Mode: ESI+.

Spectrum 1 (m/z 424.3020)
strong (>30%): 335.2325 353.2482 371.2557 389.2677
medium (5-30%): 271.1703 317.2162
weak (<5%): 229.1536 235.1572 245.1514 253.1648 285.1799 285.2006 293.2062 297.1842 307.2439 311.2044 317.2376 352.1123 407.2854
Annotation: Likely formula C24H38O5 ([M+NH4]+, ion C24H42NO5+). Class: Steroids and steroid derivatives. tR 1025 s.
Structure candidates for C24H38O5 [M+NH4]+, most likely first: 0.30 3-alpha-7-beta-12-keto, CC(CCC(=O)O)C1CCC2C3C(O)CC4CC(O)CCC4(C)C3CC(=O)C12C; 0.04 CC(CCC(=O)O)C1CCC2C3CC(O)C4CC(O)CCC4(C)C3CC(=O)C12C; 0.66 not listed
Peaks: 389.2677 C24H37O4+ loss of H2O + NH3; 371.2557 C24H35O3+ loss of 2 H2O + NH3; 353.2482 C24H33O2+ loss of H9NO3

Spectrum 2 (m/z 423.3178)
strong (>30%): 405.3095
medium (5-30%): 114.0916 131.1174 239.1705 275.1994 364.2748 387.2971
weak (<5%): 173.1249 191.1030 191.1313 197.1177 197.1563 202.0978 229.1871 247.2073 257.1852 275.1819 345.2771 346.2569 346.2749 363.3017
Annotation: Likely formula C24H42N2O4 ([M+H]+, ion C24H43N2O4+). tR 1015 s.
Peaks: 405.3095 C24H41N2O3+ loss of H2O; 387.2971 C24H39N2O2+ loss of 2 H2O; 257.1852 C13H25N2O3+; 131.1174 C6H15N2O+; 114.0916 C6H12NO+

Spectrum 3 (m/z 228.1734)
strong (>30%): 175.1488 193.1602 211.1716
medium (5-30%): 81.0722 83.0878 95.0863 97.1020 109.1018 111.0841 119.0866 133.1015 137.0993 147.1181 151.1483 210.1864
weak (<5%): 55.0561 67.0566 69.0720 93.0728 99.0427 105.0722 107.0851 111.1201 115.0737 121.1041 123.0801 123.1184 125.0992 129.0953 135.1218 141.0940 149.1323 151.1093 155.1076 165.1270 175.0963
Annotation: By mass alone: 109.1018 C8H13+, 97.1020 C7H13+, 95.0863 C7H11+. No formula scored well. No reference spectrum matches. tR 1043 s.

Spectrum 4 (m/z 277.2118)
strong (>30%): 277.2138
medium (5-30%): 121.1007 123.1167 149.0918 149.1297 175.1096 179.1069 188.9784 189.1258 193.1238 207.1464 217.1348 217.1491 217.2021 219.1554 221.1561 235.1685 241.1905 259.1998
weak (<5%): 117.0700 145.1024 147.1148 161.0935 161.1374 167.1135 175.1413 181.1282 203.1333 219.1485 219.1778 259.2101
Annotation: Neutral losses: H2O to 259.1998, 2 H2O to 241.1905. No formula scored well. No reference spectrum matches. tR 1019 s.

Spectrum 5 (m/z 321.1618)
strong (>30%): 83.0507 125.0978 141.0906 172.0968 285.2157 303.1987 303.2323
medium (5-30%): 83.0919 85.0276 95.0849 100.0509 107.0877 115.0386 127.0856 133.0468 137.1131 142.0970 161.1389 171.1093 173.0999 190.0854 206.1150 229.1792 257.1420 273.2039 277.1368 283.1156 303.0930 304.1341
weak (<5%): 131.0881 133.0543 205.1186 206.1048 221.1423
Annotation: Tentative composition C13H25N2O7+. Another ion of the same compound would help confirm this. tR 1025 s.
Peaks: 277.1368 C11H21N2O6+ loss of C2H4O; 190.0854 C11H12NO2+; 172.0968 C8H14NO3+; 141.0906 C8H13O2+; 127.0856 C6H11N2O+; 125.0978 C8H13O+; 115.0386 C5H7O3+; 95.0849 C7H11+; 85.0276 C4H5O2+; 83.0507 C5H7O+

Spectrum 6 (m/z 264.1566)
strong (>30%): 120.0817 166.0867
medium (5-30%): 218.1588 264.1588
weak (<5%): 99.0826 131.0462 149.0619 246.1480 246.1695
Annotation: [M+H]+ of C15H21NO3; best candidate, uncertain: Phe-C6:0, CCCCCC(=O)NC(Cc1ccccc1)C(=O)O. Class: Carboxylic acids and derivatives. tR 1037 s.
Structure candidates for C15H21NO3 [M+H]+, most likely first: 0.65 Phe-C6:0, CCCCCC(=O)NC(Cc1ccccc1)C(=O)O; 0.07 2-(4-methylpentanoylamino)-3-phenylpropanoic acid, CC(C)CCC(=O)NC(Cc1ccccc1)C(=O)O; 0.28 not listed
Peaks: 264.1588 precursor; 166.0867 C9H12NO2+ loss of C6H10O; 120.0817 C8H10N+

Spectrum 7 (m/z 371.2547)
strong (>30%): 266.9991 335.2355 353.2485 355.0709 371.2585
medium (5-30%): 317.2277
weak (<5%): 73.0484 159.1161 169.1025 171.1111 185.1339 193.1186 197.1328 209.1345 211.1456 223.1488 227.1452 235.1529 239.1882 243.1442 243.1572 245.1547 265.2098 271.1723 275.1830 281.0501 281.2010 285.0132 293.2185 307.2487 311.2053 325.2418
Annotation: [M+H-2H2O]+ of C24H38O5; probably 7-Ketodeoxycholic acid, CC(CCC(=O)O)C1CCC2C3C(=O)CC4CC(O)CCC4(C)C3CC(O)C12C or a near isomer. Class: Steroids and steroid derivatives. tR 1025 s.
Structure candidates for C24H38O5 [M+H-2H2O]+, most likely first: 0.30 7-Ketodeoxycholic acid, CC(CCC(=O)O)C1CCC2C3C(=O)CC4CC(O)CCC4(C)C3CC(O)C12C; 0.70 not listed
Peaks: 371.2585 precursor; 353.2485 C24H33O2+ loss of H2O; 335.2355 C24H31O+ loss of 2 H2O; 317.2277 C24H29+ loss of 3 H2O

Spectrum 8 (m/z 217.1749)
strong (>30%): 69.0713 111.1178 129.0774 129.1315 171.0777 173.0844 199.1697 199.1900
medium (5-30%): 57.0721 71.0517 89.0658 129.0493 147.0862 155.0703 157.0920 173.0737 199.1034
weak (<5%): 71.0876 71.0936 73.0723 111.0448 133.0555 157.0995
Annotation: By mass alone: 111.1178 C8H15+, 69.0713 C5H9+. No formula scored well. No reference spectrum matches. tR 1041 s.

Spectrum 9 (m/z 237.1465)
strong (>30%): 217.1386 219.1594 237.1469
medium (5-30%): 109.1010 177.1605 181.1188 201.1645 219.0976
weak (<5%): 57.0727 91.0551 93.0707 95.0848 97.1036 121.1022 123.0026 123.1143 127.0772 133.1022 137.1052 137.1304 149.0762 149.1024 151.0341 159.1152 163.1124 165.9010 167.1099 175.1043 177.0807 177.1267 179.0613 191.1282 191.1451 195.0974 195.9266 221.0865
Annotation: Tentative composition C14H21O3+. The call may need more than this one scan. Some main peaks are unassigned, so the spectrum may be mixed. tR 1041 s.

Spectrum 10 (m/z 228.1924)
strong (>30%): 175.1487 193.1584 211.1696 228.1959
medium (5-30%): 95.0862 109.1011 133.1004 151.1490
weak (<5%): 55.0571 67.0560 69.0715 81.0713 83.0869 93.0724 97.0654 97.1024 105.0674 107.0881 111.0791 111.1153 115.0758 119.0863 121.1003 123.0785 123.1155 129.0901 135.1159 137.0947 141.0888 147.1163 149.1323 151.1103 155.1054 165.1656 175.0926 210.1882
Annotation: No formula scored well. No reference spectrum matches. tR 1043 s.

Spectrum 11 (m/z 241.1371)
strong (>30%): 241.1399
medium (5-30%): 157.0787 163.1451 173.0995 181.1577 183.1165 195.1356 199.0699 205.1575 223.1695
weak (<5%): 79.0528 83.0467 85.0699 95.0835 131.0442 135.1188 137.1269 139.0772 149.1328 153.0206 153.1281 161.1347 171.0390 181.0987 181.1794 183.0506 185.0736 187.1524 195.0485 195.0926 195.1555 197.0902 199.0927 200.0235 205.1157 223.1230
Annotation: Neutral losses: C4H8 to 185.0736. By mass alone: 135.1188 C10H15+. No formula scored well. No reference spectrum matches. tR 1013 s.

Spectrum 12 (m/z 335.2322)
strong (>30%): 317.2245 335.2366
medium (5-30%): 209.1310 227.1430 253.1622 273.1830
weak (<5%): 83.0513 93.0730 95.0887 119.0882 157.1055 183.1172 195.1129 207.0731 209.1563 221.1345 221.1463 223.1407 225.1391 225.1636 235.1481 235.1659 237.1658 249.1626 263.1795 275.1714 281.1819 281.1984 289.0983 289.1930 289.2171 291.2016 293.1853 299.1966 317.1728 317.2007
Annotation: Tentative composition C24H31O+. Possibly formed in the source. tR 1025 s.
Peaks: 335.2366 precursor; 317.2245 C24H29+ loss of H2O; 263.1795 C20H23+ loss of C4H8O; 249.1626 C19H21+ loss of C5H10O; 237.1658 C18H21+ loss of C6H10O; 235.1481 C18H19+; 227.1430 C16H19O+; 225.1636 C17H21+; 221.1345 C17H17+; 209.1310 C16H17+

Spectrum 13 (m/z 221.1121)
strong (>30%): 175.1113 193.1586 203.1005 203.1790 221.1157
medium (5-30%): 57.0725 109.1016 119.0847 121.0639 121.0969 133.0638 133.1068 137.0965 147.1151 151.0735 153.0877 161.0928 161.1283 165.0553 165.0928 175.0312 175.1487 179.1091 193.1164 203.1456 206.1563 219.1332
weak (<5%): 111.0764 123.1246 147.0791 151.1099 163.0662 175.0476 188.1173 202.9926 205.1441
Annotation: Neutral losses: H2O to 203.1005, C2H4O2 to 161.0928. No formula scored well. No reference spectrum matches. tR 1017 s.

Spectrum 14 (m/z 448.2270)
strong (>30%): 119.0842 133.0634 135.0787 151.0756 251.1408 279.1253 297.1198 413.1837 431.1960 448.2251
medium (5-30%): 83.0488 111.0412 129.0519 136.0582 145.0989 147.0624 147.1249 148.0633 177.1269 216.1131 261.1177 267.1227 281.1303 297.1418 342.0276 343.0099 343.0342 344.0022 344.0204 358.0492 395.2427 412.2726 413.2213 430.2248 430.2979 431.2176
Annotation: Tentative composition C24H34NO7+. This scan alone may not settle the call. tR 1016 s.
Peaks: 430.2248 C24H32NO6+ loss of H2O; 279.1253 C15H19O5+; 267.1227 C14H19O5+; 251.1408 C18H19O+; 177.1269 C12H17O+; 151.0756 C9H11O2+; 135.0787 C9H11O+; 133.0634 C9H9O+; 119.0842 C9H11+; 83.0488 C5H7O+

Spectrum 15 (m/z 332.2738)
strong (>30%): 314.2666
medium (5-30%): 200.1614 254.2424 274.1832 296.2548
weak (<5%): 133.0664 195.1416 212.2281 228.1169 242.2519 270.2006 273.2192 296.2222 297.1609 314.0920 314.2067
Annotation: Neutral losses: H2O to 314.2666, 2 H2O to 296.2548. No formula scored well. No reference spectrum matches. tR 1016 s.

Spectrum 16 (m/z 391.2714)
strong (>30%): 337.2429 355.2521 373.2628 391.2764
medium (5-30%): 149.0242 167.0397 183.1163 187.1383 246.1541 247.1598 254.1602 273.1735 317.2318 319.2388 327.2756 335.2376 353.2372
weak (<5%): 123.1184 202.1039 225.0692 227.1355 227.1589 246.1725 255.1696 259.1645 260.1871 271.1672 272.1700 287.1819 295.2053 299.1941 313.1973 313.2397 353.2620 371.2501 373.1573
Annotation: Neutral losses: H2O to 373.2628, 2 H2O to 355.2521, 3 H2O to 337.2429. Formula candidates: C21H35N4O3+ (77% of fragment height). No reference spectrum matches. tR 1025 s.

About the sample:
Source: Aspergillus sydowii
Mass spectrometer: TripleTOF 5600
Study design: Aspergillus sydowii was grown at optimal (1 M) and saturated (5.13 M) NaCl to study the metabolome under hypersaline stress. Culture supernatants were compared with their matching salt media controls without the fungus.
This injection: material: culture supernatant; strain: EXF-12860; method: TripleTOF 5600+ positive, Phenyl-Hexyl nanoLC; time: 4 days; treatment: 1 M NaCl (optimal)
Dataset: Untargeted Metabolomics of cell-free extracts from Aspergillus sydowii grown under low- and high-salt conditions
Tags: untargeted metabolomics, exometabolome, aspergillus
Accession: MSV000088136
